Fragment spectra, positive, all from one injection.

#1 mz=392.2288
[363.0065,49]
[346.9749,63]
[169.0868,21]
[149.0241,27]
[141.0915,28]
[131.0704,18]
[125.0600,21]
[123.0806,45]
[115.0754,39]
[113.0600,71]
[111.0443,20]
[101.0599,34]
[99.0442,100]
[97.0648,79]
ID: Best ion formula, uncertain: C18H34NO8+. This scan alone may not settle the call. (p = 0.79). Elutes at 235 s.
Assigned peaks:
- 169.0868 = C9H13O3+
- 149.0241 = C8H5O3+
- 141.0915 = C8H13O2+
- 131.0704 = C6H11O3+
- 125.0600 = C7H9O2+
- 123.0806 = C8H11O+
- 115.0754 = C6H11O2+
- 113.0600 = C6H9O2+
- 111.0443 = C6H7O2+
- 101.0599 = C5H9O2+
- 99.0442 = C5H7O2+
- 97.0648 = C6H9O+

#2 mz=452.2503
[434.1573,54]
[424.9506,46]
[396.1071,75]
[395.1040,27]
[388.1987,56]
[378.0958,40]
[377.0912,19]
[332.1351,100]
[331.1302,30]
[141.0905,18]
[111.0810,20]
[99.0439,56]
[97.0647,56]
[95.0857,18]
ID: Low-mass fragments fit 111.0810 C7H11O+, 95.0857 C7H11+. Elutes at 208 s.

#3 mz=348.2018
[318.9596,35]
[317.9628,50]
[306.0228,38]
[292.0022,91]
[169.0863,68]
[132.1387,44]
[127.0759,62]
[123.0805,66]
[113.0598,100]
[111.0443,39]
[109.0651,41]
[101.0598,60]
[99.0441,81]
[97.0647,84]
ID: Best ion formula, uncertain: C16H30NO7+. (p = 0.54). Elutes at 202 s.
Assigned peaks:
- 169.0863 = C9H13O3+ (loss of C7H17NO4)
- 127.0759 = C7H11O2+
- 123.0805 = C8H11O+
- 113.0598 = C6H9O2+
- 111.0443 = C6H7O2+
- 109.0651 = C7H9O+
- 101.0598 = C5H9O2+
- 99.0441 = C5H7O2+
- 97.0647 = C6H9O+

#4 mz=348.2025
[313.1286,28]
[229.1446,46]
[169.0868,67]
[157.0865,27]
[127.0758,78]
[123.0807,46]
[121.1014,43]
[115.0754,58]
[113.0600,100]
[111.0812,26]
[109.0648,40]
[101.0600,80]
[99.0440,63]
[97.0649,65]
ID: Ion C16H30NO7+, likely [M+NH4]+ of C16H26O7; structure open. (p = 0.77). Elutes at 232 s.
Assigned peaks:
- 229.1446 = C12H21O4+ (loss of C4H9NO3)
- 169.0868 = C9H13O3+ (loss of C7H17NO4)
- 157.0865 = C8H13O3+ (loss of C8H17NO4)
- 127.0758 = C7H11O2+
- 123.0807 = C8H11O+
- 121.1014 = C9H13+
- 115.0754 = C6H11O2+
- 113.0600 = C6H9O2+
- 111.0812 = C7H11O+
- 109.0648 = C7H9O+
- 101.0600 = C5H9O2+
- 99.0440 = C5H7O2+
- 97.0649 = C6H9O+

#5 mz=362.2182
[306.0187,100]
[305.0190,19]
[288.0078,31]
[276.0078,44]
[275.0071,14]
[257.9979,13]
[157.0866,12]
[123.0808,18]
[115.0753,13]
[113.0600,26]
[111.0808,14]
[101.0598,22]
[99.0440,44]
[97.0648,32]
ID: Best ion formula, uncertain: C17H32NO7+. Elutes at 215 s.

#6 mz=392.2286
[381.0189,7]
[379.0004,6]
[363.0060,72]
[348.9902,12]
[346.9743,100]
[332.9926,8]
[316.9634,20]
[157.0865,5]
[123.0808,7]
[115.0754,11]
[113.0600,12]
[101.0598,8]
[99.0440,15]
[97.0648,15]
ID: Low-mass fragments fit 157.0865 C8H13O3+, 123.0808 C8H11O+, 113.0600 C6H9O2+, 101.0598 C5H9O2+. Elutes at 225 s.

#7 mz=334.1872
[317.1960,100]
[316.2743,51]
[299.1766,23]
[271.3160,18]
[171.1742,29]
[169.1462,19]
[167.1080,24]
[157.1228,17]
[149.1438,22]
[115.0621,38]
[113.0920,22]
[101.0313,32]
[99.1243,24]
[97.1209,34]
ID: Best ion formula, uncertain: C15H28NO7+. This scan alone may not settle the call. Some main peaks are unassigned, so the spectrum may be mixed. Elutes at 231 s.

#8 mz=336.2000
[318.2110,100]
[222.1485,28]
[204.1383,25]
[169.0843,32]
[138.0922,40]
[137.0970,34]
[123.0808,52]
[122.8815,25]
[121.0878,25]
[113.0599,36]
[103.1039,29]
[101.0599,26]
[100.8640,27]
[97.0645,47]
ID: Low-mass fragments fit 138.0922 C8H12NO+, 137.0970 C9H13O+, 123.0808 C8H11O+, 113.0599 C6H9O2+, 101.0599 C5H9O2+. Elutes at 233 s.

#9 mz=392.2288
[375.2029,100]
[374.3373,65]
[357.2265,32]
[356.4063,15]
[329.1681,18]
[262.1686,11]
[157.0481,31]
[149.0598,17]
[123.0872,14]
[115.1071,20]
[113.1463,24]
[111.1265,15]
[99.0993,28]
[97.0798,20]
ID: Best ion formula, uncertain: C18H34NO8+. This scan alone may not settle the call. Some main peaks are unassigned, so the spectrum may be mixed. Elutes at 236 s.

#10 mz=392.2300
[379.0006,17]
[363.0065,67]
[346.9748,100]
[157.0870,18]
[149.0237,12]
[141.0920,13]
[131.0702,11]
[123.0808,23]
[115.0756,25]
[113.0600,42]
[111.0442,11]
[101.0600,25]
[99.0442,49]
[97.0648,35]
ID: Low-mass fragments fit 157.0870 C8H13O3+, 141.0920 C8H13O2+, 123.0808 C8H11O+, 115.0756 C6H11O2+, 113.0600 C6H9O2+, 111.0442 C6H7O2+, 101.0600 C5H9O2+, 99.0442 C5H7O2+. Elutes at 212 s.

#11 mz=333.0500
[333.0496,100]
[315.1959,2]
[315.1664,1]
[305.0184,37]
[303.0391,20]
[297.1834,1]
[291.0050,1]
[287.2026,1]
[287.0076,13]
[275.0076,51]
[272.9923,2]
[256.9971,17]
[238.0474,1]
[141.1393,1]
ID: Reads as metal adduct ion. (p = 0.53). Elutes at 221 s.

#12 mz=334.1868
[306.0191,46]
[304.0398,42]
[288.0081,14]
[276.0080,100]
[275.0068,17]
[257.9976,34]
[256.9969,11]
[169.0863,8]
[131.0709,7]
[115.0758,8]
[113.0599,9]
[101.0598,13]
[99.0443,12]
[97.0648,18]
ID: The ion is C15H28NO7+. This scan alone may not settle the call. Some main peaks are unassigned, so the spectrum may be mixed. Elutes at 220 s.

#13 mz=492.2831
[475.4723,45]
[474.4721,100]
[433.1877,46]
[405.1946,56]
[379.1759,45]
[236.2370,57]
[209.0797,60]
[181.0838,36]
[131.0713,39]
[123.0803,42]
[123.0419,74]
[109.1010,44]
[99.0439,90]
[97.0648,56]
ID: Low-mass fragments fit 131.0713 C6H11O3+, 109.1010 C8H13+. Elutes at 218 s.

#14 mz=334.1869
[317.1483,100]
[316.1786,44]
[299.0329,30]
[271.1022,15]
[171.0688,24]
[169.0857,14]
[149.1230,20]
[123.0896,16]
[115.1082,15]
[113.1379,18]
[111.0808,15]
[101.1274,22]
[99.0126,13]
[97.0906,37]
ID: The ion is C15H28NO7+. This scan alone may not settle the call. Elutes at 201 s.

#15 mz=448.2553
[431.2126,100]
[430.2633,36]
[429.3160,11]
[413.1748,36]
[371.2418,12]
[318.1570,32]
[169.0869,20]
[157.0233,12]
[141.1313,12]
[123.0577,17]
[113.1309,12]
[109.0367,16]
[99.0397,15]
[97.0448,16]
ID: Low-mass fragments fit 169.0869 C9H13O3+. Elutes at 224 s.

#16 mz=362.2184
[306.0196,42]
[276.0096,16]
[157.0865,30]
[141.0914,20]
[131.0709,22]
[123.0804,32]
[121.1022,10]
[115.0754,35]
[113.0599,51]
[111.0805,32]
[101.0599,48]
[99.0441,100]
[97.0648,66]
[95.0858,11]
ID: Ion C17H32NO7+, likely [M+NH4]+ of C17H28O7; structure open. (p = 0.77). Elutes at 205 s.
Assigned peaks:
- 157.0865 = C8H13O3+
- 141.0914 = C8H13O2+
- 131.0709 = C6H11O3+
- 123.0804 = C8H11O+
- 121.1022 = C9H13+
- 115.0754 = C6H11O2+
- 113.0599 = C6H9O2+
- 111.0805 = C7H11O+
- 101.0599 = C5H9O2+
- 99.0441 = C5H7O2+
- 97.0648 = C6H9O+
- 95.0858 = C7H11+

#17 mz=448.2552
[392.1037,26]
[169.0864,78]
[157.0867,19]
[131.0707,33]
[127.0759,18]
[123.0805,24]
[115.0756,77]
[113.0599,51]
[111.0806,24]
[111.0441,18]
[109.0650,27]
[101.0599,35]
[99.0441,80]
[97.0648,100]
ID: Best ion formula, uncertain: C21H38NO9+. (p = 0.59). Elutes at 236 s.
Assigned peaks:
- 169.0864 = C9H13O3+
- 157.0867 = C8H13O3+
- 131.0707 = C6H11O3+
- 127.0759 = C7H11O2+
- 123.0805 = C8H11O+
- 115.0756 = C6H11O2+
- 113.0599 = C6H9O2+
- 111.0806 = C7H11O+
- 111.0441 = C6H7O2+
- 109.0650 = C7H9O+
- 101.0599 = C5H9O2+
- 99.0441 = C5H7O2+
- 97.0648 = C6H9O+

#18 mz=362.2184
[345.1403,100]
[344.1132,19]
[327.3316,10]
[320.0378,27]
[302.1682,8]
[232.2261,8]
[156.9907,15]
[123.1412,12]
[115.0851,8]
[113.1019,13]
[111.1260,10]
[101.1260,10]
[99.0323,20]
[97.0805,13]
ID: The ion is C17H32NO7+. This scan alone may not settle the call. Some main peaks are unassigned, so the spectrum may be mixed. Elutes at 205 s.

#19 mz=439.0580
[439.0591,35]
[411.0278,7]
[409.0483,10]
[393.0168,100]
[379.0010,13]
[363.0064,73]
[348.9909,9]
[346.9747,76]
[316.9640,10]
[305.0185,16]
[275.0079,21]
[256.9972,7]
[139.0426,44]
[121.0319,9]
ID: Neutral losses: CH2O to 409.0483, C2H6O to 393.0168. Elutes at 229 s.

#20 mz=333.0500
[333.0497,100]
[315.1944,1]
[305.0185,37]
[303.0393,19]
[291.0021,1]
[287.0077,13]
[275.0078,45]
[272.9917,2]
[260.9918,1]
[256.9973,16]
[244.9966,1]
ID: Reads as metal adduct ion. (p = 0.53). Elutes at 207 s.

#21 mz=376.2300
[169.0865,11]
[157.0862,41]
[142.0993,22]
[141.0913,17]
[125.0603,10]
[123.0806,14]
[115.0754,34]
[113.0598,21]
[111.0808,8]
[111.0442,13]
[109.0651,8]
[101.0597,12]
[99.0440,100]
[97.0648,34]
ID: Tentative formulas, best first: C16H35NNaO7+ (score 0.76, explains 100%). The first would be C16H35NO7 as [M+Na]+. Assuming C16H35NNaO7+: peaks explained: 169.0865 C9H13O3+, 157.0862 C8H13O3+, 141.0913 C8H13O2+, 125.0603 C7H9O2+, 123.0806 C8H11O+, 115.0754 C6H11O2+, 113.0598 C6H9O2+, 111.0808 C7H11O+, 111.0442 C6H7O2+, 109.0651 C7H9O+, 101.0597 C5H9O2+, 99.0440 C5H7O2+, 97.0648 C6H9O+. Elutes at 209 s.

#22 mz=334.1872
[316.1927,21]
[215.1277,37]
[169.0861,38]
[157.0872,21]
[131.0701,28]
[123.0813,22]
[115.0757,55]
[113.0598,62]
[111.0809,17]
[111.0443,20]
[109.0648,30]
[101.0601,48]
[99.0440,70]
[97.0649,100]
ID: Ion C15H28NO7+, likely [M+NH4]+ of C15H24O7; structure open. This scan alone may not settle the call. (p = 0.73). Elutes at 231 s.
Assigned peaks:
- 215.1277 = C11H19O4+ (loss of C4H9NO3)
- 169.0861 = C9H13O3+ (loss of C6H15NO4)
- 131.0701 = C6H11O3+
- 123.0813 = C8H11O+
- 115.0757 = C6H11O2+
- 113.0598 = C6H9O2+
- 111.0809 = C7H11O+
- 111.0443 = C6H7O2+
- 109.0648 = C7H9O+
- 101.0601 = C5H9O2+
- 99.0440 = C5H7O2+
- 97.0649 = C6H9O+

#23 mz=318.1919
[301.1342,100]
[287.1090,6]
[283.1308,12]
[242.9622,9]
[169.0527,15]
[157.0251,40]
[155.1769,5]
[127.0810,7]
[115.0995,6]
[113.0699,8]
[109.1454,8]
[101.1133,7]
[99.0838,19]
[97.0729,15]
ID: The ion is C15H28NO6+. This scan alone may not settle the call. Some main peaks are unassigned, so the spectrum may be mixed. Elutes at 217 s.

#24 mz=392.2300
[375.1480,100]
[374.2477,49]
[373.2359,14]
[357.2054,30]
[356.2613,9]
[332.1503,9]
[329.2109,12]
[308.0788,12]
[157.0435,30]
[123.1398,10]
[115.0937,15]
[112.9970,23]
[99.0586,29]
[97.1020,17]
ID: Low-mass fragments fit 97.1020 C7H13+. Elutes at 213 s.

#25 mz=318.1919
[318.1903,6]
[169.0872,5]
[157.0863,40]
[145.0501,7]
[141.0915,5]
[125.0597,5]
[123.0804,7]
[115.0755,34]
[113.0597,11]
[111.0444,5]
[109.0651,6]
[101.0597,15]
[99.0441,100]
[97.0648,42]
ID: Ion C15H28NO6+, likely [M+NH4]+ of C15H24O6; structure open. (p = 0.87). Elutes at 216 s.
Assigned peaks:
- 318.1903 = C15H28NO6+ precursor
- 169.0872 = C9H13O3+ (loss of C6H15NO3)
- 157.0863 = C8H13O3+ (loss of C7H15NO3)
- 145.0501 = C6H9O4+ (loss of C9H19NO2)
- 141.0915 = C8H13O2+ (loss of C7H15NO4)
- 125.0597 = C7H9O2+ (loss of C8H19NO4)
- 123.0804 = C8H11O+ (loss of C7H17NO5)
- 115.0755 = C6H11O2+
- 113.0597 = C6H9O2+
- 111.0444 = C6H7O2+
- 109.0651 = C7H9O+
- 101.0597 = C5H9O2+
- 99.0441 = C5H7O2+
- 97.0648 = C6H9O+
Ranked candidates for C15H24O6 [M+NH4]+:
- 11% CC=COC1C(C2COC(C)(C)O2)OC2OC(C)(C)OC21
- 89% none of these

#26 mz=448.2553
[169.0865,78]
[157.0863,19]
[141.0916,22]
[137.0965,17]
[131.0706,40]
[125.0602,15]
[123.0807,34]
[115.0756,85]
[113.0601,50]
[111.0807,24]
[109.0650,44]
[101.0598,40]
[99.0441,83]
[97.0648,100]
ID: Best ion formula, uncertain: C21H38NO9+. (p = 0.59). Elutes at 224 s.
Assigned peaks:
- 169.0865 = C9H13O3+
- 157.0863 = C8H13O3+
- 141.0916 = C8H13O2+
- 137.0965 = C9H13O+
- 131.0706 = C6H11O3+
- 125.0602 = C7H9O2+
- 123.0807 = C8H11O+
- 115.0756 = C6H11O2+
- 113.0601 = C6H9O2+
- 111.0807 = C7H11O+
- 109.0650 = C7H9O+
- 101.0598 = C5H9O2+
- 99.0441 = C5H7O2+
- 97.0648 = C6H9O+

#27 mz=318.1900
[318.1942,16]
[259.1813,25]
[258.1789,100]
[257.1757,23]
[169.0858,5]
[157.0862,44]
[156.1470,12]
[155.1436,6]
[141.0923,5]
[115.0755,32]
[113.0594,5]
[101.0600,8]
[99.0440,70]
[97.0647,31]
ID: Ion C15H28NO6+, likely [M+NH4]+ of C15H24O6; structure open. (p = 0.86). Elutes at 205 s.
Assigned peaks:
- 318.1942 = C15H28NO6+ precursor
- 257.1757 = C14H25O4+ (loss of CH3NO2)
- 169.0858 = C9H13O3+ (loss of C6H15NO3)
- 157.0862 = C8H13O3+ (loss of C7H15NO3)
- 155.1436 = C10H19O+ (loss of C5H9NO5)
- 115.0755 = C6H11O2+
- 113.0594 = C6H9O2+
- 101.0600 = C5H9O2+
- 99.0440 = C5H7O2+
- 97.0647 = C6H9O+

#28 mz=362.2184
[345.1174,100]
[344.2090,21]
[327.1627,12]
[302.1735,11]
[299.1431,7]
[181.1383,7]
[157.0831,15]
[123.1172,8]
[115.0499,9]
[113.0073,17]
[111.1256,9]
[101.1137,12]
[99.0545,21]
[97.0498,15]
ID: The ion is C17H32NO7+. This scan alone may not settle the call. Some main peaks are unassigned, so the spectrum may be mixed. Elutes at 228 s.

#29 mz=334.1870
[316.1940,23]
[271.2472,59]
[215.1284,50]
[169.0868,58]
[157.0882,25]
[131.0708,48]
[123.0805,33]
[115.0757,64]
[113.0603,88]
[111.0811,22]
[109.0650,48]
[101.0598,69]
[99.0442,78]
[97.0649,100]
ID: The ion is C15H28NO7+. This scan alone may not settle the call. (p = 0.94). Elutes at 240 s.
Assigned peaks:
- 215.1284 = C11H19O4+ (loss of C4H9NO3)
- 169.0868 = C9H13O3+ (loss of C6H15NO4)
- 157.0882 = C11H11N+•
- 131.0708 = C6H11O3+
- 123.0805 = C8H11O+
- 115.0757 = C6H11O2+
- 113.0603 = C6H9O2+
- 111.0811 = C7H11O+
- 109.0650 = C7H9O+
- 101.0598 = C5H9O2+
- 99.0442 = C5H7O2+
- 97.0649 = C6H9O+

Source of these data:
Acquired on: LTQ Velos ETD
Run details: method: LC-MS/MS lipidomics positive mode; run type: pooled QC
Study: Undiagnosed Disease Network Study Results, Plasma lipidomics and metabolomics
